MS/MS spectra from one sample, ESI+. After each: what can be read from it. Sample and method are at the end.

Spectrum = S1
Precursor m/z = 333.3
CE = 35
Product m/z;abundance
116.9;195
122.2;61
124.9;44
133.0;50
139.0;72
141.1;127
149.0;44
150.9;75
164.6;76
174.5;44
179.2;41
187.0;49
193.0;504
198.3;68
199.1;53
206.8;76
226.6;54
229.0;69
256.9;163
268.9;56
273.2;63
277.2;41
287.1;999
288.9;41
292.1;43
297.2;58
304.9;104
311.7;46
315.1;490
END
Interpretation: Best ion formula, uncertain: C19H41O4+. The call may need more than this one scan. Elutes at 70.3 min.

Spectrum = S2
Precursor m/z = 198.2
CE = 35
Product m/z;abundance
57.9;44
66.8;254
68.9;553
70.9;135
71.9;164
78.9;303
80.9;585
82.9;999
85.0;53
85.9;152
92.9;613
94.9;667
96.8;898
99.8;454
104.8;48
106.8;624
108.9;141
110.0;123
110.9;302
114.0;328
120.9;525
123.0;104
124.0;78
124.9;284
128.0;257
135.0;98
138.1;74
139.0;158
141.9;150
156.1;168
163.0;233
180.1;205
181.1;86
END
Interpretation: Best ion formula, uncertain: C12H24NO+. The call may need more than this one scan. Elutes at 70.1 min.

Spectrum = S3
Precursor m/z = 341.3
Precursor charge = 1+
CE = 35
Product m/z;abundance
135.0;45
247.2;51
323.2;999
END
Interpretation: Best ion formula, uncertain: C23H33O2+. The call may need more than this one scan. Elutes at 70.0 min.

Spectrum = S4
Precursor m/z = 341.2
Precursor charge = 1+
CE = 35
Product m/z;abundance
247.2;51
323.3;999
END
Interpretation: Best ion formula, uncertain: C23H33O2+. The call may need more than this one scan. Elutes at 70.3 min.

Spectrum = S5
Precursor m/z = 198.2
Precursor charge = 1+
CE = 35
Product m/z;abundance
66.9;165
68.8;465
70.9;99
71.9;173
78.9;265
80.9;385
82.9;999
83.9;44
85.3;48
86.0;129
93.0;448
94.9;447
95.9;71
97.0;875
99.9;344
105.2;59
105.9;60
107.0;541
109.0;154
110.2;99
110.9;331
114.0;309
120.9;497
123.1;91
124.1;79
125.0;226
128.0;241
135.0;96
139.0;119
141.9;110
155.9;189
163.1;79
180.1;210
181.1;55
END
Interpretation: Best ion formula, uncertain: C12H24NO+. The call may need more than this one scan. Elutes at 70.0 min.

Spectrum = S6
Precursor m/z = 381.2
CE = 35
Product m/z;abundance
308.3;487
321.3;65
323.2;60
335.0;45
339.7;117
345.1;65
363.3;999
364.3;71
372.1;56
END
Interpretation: Best ion formula, uncertain: C25H33O3+. The call may need more than this one scan. Elutes at 70.1 min.

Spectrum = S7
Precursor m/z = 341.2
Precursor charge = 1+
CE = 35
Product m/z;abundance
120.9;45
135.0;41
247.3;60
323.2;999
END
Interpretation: Best ion formula, uncertain: C23H33O2+. The call may need more than this one scan. Elutes at 69.9 min.

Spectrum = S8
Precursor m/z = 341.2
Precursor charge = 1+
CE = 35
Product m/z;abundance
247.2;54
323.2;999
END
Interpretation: Best ion formula, uncertain: C23H33O2+. The call may need more than this one scan. Elutes at 70.0 min.

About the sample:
MS platform: LTQ-FT (Thermo Fisher Scientific)
This injection: blank or medium control
Project: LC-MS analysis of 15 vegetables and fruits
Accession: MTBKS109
